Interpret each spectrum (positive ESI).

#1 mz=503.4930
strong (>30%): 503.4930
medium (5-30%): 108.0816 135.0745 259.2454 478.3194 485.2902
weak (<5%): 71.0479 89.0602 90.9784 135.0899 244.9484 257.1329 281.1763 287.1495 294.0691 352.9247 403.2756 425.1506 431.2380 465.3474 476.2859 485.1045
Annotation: Composition C31H64N2NaO+; not identified further. This ion alone may not settle the call. Retention time: 16.1 min.

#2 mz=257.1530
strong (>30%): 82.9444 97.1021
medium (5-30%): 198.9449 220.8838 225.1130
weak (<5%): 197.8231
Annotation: Best ion formula, uncertain: C15H22NaO2+. This scan alone may not settle the call. Retention time: 16.2 min.
Peak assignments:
97.1021 C7H13+
Possible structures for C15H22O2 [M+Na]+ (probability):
2-Ethylhexyl benzoate, CCCCC(CC)COC(=O)c1ccccc1, p=33%
none of these, p=67%

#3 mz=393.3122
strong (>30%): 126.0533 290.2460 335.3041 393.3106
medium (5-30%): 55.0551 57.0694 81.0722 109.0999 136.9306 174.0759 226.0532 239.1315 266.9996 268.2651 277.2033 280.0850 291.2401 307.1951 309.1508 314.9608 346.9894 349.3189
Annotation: Tentatively Myristamidopropyl betaine, CCCCCCCCCCCCCC(=O)NCCC[N+](C)(C)CC(=O)[O-] or a related isomer (C21H42N2O3, [M+Na]+). This scan alone may not settle the call. Retention time: 16.3 min.
Peak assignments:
55.0551 C4H7+
57.0694 C4H9+
126.0533 C4H9NNaO2+
268.2651 C17H34NO+
290.2460 C17H33NNaO+
291.2401 C16H32N2NaO+
335.3041 C19H40N2NaO+ loss of C2H2O2
349.3189 C20H42N2NaO+ loss of CO2
393.3106 precursor
Possible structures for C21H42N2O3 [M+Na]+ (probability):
Myristamidopropyl betaine, CCCCCCCCCCCCCC(=O)NCCC[N+](C)(C)CC(=O)[O-], p=61%
none of these, p=39%

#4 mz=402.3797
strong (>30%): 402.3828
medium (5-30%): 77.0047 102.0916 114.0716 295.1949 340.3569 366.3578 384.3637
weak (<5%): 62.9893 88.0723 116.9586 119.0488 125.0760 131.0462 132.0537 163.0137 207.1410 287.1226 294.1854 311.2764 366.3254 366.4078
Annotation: Losses from the precursor: 2 H2O to 366.3578. Retention time: 16.4 min.

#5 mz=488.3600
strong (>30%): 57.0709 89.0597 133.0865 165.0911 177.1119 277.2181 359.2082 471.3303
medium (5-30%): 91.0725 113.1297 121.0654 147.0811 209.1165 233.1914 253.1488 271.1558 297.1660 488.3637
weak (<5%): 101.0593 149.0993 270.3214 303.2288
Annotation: Tentatively CC(C)(C)CC(C)(C)c1ccc(OCCOCCOCCOCCOCCOCCO)cc1 (C26H46O7, [M+NH4]+). Retention time: 16.5 min.
Peak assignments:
57.0709 C4H9+
101.0593 C5H9O2+
121.0654 C8H9O+
147.0811 C10H11O+
165.0911 C10H13O2+
233.1914 C16H25O+
271.1558 C14H23O5+
359.2082 C18H31O7+
471.3303 C26H47O7+ loss of NH3
488.3637 precursor
Possible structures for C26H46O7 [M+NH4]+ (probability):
CC(C)(C)CC(C)(C)c1ccc(OCCOCCOCCOCCOCCOCCO)cc1, p=70%
none of these, p=30%

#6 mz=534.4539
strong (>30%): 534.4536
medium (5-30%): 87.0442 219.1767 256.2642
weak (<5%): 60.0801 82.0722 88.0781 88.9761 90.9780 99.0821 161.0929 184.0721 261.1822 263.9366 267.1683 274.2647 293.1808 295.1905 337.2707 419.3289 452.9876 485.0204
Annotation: Best ion formula, uncertain: C33H60NO4+. Retention time: 16.2 min.
Peak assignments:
60.0801 C3H10N+
87.0442 C4H7O2+
256.2642 C16H34NO+
295.1905 C17H27O4+
534.4536 precursor
Possible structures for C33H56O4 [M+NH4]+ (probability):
CCCCCCCCCCCCCCCC(=O)OCC(C=COC(C)=O)=CCC1C(C)=CCCC1(C)C, p=8%
CCCCCCCCCCCCC(=O)CCCCC(=O)OCC1C(C)=CC(=O)C2C(C)(C)CCCC12C, p=4%
none of these, p=88%

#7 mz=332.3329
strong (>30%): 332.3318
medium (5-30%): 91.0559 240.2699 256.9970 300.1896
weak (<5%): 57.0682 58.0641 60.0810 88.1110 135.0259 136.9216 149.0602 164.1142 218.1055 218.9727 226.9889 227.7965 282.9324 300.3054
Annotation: Composition C23H42N+; not identified further. Retention time: 16.5 min.

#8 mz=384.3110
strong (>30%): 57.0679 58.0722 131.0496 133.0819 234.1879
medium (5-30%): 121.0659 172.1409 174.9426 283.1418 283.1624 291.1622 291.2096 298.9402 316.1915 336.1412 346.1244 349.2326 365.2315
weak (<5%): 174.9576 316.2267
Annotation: Best ion formula, uncertain: C22H42NO4+. This scan alone may not settle the call. Much of the strong signal is not assigned to this ion. Retention time: 16.5 min.

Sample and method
Source: Mus musculus
Mass spectrometer: 6545 Q-TOF LC/MS
Treatment: ARDS, LPS
Material: bronchoalveolar lavage fluid
Latitude and longitude as deposited: 40.00 N, 83.02 W
Health: ARDS
Extract: chloroform-methanol-water (1:3:1)
Study: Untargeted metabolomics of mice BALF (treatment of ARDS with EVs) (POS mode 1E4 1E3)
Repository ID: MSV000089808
